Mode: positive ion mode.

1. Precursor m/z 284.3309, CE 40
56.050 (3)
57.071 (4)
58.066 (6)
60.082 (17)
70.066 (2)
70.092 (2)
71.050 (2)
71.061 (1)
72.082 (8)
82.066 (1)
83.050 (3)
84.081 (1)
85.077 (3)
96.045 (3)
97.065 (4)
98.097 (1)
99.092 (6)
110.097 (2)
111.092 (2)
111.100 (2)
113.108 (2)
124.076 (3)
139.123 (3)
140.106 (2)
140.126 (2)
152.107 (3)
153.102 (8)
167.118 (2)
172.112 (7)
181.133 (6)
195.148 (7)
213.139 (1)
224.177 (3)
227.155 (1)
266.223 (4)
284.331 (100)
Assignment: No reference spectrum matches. No formula scored well. By mass alone: 83.050 C5H7O+, 72.082 C4H10N+, 60.082 C3H10N+, 58.066 C3H8N+, 56.050 C3H6N+. The spectrum may be mixed. RT 460 s.

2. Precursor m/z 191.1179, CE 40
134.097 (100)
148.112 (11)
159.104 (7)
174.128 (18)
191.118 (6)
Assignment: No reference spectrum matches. No formula scored well. The spectrum may be mixed. RT 460 s.

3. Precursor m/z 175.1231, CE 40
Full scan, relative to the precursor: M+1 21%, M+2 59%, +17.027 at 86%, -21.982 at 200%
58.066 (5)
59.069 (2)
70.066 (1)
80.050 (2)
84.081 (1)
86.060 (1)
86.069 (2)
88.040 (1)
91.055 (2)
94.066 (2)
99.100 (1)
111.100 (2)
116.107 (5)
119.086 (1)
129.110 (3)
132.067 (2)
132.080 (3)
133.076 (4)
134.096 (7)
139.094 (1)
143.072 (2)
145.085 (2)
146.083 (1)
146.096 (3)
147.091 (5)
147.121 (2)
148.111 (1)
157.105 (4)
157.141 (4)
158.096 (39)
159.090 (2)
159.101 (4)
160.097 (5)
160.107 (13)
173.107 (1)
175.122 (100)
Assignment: Ion formula probably C11H15N2+. The call may need more than this one scan. (p = 0.81). RT 460 s.

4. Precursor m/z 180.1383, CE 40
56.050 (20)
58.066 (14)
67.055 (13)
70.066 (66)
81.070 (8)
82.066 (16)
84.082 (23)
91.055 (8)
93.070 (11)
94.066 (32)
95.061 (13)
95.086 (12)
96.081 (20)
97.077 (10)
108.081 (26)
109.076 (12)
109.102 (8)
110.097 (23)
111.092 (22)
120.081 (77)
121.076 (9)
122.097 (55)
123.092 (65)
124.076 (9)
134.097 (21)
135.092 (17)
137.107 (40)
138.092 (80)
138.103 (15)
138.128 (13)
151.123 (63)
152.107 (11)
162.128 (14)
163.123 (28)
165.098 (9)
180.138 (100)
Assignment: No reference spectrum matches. Ranked ion formulas (unconfirmed): C11H18NO+ (score 0.90, explains 62%). If right, neutral C11H17NO, [M+H]+. Under C11H18NO+: assigned ions: 138.092 C8H12NO+, 110.097 C7H12N+, 108.081 C7H10N+, 94.066 C6H8N+, 84.082 C5H10N+, 70.066 C4H8N+. Neutral losses: C3H6 to 138.092. The spectrum may be mixed. RT 460 s.

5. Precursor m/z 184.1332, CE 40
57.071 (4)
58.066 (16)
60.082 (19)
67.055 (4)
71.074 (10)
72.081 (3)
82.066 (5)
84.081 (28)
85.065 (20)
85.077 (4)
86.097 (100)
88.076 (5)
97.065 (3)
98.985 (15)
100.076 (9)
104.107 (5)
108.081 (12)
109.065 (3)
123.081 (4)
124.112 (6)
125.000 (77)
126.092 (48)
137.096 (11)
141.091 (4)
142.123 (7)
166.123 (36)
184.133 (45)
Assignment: Ion C10H18NO2+, likely [M+H]+ of C10H17NO2; structure open. (p = 0.77) The spectrum may be mixed. RT 461 s.

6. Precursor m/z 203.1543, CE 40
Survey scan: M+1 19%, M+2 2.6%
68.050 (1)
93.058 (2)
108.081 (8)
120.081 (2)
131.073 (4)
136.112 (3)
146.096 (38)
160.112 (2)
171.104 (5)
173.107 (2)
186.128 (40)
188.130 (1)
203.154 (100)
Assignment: Composition C13H19N2+; not identified further. (p = 0.96). RT 461 s.

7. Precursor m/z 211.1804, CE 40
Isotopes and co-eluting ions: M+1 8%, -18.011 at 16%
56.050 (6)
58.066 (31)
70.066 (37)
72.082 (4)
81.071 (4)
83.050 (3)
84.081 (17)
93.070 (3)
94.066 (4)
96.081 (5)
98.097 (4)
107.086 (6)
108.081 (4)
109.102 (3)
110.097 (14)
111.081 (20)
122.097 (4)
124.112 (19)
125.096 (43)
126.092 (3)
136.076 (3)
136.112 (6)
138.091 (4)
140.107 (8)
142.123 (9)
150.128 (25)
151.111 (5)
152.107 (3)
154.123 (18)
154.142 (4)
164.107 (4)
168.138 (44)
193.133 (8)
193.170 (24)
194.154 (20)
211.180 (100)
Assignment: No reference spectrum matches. No formula scored well. Neutral losses: NH3 to 194.154, H2O to 193.170. By mass alone: 124.112 C8H14N+, 111.081 C7H11O+, 84.081 C5H10N+, 70.066 C4H8N+, 58.066 C3H8N+. Possible markers: 84.081 (lysine or pipecolate immonium), 70.066 (proline immonium). RT 461 s.

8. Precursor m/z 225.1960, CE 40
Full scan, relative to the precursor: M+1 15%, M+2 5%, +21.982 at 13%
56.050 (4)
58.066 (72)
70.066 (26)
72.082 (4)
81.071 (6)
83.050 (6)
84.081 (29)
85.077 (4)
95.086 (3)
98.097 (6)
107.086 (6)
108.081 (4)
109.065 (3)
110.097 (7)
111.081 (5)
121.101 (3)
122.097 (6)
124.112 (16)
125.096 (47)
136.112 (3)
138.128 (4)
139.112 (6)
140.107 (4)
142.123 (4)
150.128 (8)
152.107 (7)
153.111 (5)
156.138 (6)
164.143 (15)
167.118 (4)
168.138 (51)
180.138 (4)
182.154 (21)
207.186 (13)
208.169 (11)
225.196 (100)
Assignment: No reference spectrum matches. No formula scored well. Neutral losses: NH3 to 208.169, H2O to 207.186. By mass alone: 124.112 C8H14N+, 110.097 C7H12N+, 84.081 C5H10N+, 70.066 C4H8N+, 58.066 C3H8N+. Possible markers: 84.081 (lysine or pipecolate immonium), 70.066 (proline immonium). RT 462 s.

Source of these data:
Sample origin: Mus musculus
Instrument: Thermo Q Exactive Plus Orbitrap
Sample: time: 8 weeks post-surgery; treatment: transverse aortic constriction; material: heart; genotype: Fgf21 floxed control (wild type); method: positive ion mode, reversed phase C18; sample source: Heart
Dataset: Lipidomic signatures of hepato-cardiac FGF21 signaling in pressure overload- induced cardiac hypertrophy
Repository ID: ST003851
